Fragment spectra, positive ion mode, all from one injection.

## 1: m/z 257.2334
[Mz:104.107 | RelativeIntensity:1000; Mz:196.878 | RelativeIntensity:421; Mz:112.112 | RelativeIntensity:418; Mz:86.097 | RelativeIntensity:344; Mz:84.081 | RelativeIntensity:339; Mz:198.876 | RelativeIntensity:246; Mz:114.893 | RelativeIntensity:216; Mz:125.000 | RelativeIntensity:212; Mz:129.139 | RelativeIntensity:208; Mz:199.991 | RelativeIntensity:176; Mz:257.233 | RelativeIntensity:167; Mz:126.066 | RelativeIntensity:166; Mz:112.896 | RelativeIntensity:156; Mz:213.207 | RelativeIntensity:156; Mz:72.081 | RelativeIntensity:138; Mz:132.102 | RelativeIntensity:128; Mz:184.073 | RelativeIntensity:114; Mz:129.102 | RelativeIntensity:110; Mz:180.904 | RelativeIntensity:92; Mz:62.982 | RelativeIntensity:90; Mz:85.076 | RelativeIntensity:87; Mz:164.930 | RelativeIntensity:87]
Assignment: Low-mass fragments fit 129.139 C7H17N2+, 112.112 C7H14N+, 104.107 C5H14NO+, 86.097 C5H12N+, 85.076 C4H9N2+, 84.081 C5H10N+, 72.081 C4H10N+. Commonly read as 104.107 (choline), 84.081 (lysine or pipecolate immonium), though other structures fit. Formula: undetermined. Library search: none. tR 18 s.

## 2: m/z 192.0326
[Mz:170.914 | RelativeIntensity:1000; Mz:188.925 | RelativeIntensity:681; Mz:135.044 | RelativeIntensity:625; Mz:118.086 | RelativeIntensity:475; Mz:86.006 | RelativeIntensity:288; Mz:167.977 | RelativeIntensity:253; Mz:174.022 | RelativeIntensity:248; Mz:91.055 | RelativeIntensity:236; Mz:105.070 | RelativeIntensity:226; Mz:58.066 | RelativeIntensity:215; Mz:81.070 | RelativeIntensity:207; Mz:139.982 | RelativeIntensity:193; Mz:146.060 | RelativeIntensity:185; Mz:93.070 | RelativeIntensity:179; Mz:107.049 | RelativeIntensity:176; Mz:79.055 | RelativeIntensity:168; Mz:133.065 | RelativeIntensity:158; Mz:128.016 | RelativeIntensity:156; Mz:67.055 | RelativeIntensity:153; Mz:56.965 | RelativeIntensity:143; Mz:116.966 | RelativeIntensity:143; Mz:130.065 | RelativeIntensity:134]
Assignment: Tentative composition C6H10NO4S+. This ion alone may not settle the call. Some main peaks are unassigned, so the spectrum may be mixed. tR 46 s.

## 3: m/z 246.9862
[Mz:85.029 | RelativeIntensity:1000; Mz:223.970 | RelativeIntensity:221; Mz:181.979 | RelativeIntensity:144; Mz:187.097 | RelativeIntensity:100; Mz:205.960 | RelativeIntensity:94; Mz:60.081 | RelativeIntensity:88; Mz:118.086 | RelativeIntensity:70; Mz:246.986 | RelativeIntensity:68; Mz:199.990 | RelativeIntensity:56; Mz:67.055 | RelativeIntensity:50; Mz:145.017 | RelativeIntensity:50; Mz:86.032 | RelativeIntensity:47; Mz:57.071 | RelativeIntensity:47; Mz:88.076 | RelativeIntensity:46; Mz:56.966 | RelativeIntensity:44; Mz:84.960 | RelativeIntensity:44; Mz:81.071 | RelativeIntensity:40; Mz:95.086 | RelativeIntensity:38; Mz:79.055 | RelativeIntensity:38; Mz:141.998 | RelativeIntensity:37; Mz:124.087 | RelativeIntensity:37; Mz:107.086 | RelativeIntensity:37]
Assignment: Formula: undetermined. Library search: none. tR 94 s.

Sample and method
Organism: Mus musculus
MS platform: Q Exactive
Study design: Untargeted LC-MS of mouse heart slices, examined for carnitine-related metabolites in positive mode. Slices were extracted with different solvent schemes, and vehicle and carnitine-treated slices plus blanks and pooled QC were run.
Sample metadata: extract: methanol-water (1:1); latitude and longitude as deposited: 35.19 N, 97.44 W; method: C8 column, positive mode, Q Exactive; treatment: carnitine; material: heart slices
Study: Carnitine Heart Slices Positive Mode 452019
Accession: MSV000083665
